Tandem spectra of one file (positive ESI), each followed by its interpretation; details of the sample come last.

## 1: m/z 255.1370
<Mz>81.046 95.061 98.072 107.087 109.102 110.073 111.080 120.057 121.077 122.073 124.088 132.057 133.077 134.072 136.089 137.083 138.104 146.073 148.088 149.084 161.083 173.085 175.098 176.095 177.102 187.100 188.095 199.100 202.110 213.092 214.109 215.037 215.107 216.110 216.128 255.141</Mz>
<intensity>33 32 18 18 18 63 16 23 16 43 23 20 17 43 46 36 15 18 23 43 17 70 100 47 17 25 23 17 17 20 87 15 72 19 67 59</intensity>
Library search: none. No confident formula. Fragments with one fitting formula: 137.083 C6H9N4+, 133.077 C8H9N2+, 121.077 C7H9N2+, 95.061 C5H7N2+, 81.046 C4H5N2+. Retention 7.4 min.

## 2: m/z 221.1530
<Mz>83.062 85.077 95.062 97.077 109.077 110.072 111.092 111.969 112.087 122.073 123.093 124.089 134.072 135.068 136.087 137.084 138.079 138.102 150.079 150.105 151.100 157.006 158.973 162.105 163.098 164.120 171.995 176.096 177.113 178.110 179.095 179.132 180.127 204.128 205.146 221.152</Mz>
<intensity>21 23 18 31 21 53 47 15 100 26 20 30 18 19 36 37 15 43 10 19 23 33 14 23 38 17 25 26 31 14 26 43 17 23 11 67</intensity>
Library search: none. Ranked ion formulas (unconfirmed): C9H22ClN4+ 0.12. Mass differences fit NH3 to 204.128, C2H7N to 176.096. Fragments with one fitting formula: 136.087 C7H10N3+, 112.087 C5H10N3+, 110.072 C5H8N3+. Retention 7.5 min.

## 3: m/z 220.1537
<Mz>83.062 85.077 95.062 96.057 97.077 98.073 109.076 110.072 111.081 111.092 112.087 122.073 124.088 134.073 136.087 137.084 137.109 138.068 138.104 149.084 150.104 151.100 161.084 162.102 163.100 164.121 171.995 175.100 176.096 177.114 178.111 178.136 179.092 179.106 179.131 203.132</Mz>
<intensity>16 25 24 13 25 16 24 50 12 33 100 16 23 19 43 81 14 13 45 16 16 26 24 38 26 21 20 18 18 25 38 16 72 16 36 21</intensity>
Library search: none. No confident formula. Fragments with one fitting formula: 136.087 C7H10N3+, 112.087 C5H10N3+, 111.092 C6H11N2+, 110.072 C5H8N3+, 109.076 C6H9N2+, 85.077 C4H9N2+. Retention 7.6 min.

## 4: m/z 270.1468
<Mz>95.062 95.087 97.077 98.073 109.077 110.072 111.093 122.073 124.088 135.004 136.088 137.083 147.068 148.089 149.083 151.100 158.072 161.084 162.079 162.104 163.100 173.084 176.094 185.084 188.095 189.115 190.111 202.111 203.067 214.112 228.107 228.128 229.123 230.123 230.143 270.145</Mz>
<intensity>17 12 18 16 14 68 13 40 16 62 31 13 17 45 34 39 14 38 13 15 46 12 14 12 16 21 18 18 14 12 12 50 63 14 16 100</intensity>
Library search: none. No confident formula. Fragments with one fitting formula: 136.088 C7H10N3+, 110.072 C5H8N3+. Retention 7.7 min.

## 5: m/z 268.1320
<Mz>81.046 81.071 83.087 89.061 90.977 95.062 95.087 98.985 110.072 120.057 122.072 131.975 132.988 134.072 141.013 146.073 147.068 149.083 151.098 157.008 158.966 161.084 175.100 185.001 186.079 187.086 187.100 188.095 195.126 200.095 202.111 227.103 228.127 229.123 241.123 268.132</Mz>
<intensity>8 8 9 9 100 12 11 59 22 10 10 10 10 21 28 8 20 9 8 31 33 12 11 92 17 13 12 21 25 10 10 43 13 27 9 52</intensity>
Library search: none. No confident formula. Fragments with one fitting formula: 151.098 C7H11N4+, 81.071 C6H9+. Retention 7.7 min.

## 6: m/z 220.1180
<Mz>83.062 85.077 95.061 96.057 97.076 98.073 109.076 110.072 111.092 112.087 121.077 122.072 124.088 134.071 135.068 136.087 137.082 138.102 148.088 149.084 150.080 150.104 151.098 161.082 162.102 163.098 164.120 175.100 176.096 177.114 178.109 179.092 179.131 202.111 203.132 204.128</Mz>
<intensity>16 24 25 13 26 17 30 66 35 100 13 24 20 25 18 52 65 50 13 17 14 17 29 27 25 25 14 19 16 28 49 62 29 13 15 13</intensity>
Tentative composition C10H14N5O+. Retention 7.7 min.
Peak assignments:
- 179.092 = C8H11N4O+
- 178.109 = C8H12N5+
- 163.098 = C8H11N4+
- 162.102 = C9H12N3+
- 161.082 = C8H9N4+
- 151.098 = C7H11N4+
- 150.080 = C8H10N2O+•
- 148.088 = C8H10N3+
- 138.102 = C7H12N3+
- 137.082 = C6H9N4+
- 136.087 = C7H10N3+
- 134.071 = C7H8N3+
- 122.072 = C6H8N3+
- 121.077 = C7H9N2+
- 112.087 = C5H10N3+
- 111.092 = C6H11N2+
- 110.072 = C5H8N3+
- 109.076 = C6H9N2+
- 97.076 = C5H9N2+
- 96.057 = C4H6N3+
- 95.061 = C5H7N2+
- 85.077 = C4H9N2+

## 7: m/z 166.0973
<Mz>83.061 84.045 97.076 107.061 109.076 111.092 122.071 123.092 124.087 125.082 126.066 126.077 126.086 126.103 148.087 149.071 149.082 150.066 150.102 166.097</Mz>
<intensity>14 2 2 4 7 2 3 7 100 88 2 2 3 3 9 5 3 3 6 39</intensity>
Ion C8H12N3O+, likely [M+H]+ of C8H11N3O; structure open. Retention 7.7 min.
Ranked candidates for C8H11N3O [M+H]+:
- N-(2,5-dimethylpyrimidin-4-yl)acetamide, CC(=O)Nc1nc(C)ncc1C (in silico) 0.09
- CC(=O)Nc1cnc(C)nc1C (in silico) 0.04
- CC(=O)Nc1nc(C)cnc1C (in silico) 0.04
- something else 0.83
Peak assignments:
- 166.097 = C8H12N3O+ (precursor)
- 149.071 = C8H9N2O+
- 148.087 = C8H10N3+
- 124.087 = C6H10N3+
- 123.092 = C7H11N2+
- 109.076 = C6H9N2+
- 83.061 = C4H7N2+

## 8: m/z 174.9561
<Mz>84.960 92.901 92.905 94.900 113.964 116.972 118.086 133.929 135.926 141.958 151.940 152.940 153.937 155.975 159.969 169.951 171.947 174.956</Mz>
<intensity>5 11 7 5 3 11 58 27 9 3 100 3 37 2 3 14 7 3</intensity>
Likely inorganic or metal-containing ion. Retention 7.8 min.

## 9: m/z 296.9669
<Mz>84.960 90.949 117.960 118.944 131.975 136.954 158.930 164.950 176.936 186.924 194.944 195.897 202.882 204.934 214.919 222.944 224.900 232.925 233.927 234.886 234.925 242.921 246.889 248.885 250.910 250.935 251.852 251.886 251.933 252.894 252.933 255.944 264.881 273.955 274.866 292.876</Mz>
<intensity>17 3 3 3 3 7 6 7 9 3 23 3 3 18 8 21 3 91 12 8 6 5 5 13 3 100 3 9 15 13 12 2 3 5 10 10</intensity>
Likely inorganic or metal-containing ion. Retention 7.9 min.

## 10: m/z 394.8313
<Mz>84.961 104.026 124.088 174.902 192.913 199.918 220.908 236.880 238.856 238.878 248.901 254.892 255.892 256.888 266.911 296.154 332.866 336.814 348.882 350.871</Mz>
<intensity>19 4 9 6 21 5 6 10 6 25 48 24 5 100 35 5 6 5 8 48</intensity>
Likely inorganic or metal-containing ion. Retention 7.9 min.

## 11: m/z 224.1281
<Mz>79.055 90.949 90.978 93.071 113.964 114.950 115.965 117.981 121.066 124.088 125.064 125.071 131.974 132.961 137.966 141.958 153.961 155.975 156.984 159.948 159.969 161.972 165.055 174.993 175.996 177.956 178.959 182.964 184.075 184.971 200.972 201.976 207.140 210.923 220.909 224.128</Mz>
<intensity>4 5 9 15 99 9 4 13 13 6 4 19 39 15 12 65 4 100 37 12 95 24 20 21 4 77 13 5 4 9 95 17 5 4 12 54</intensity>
Tentative composition C12H18NO3+. The call may need more than this one scan. Some main peaks are unassigned, so the spectrum may be mixed. Retention 8.2 min.

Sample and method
Source given for the study: drinking fountain
Instrument: Q Exactive
Preparation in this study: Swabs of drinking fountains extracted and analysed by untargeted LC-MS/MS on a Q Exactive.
Setting: public drinking fountain
Material: drinking fountain swab
Study: Wide MS Course Human Habitat Group 5
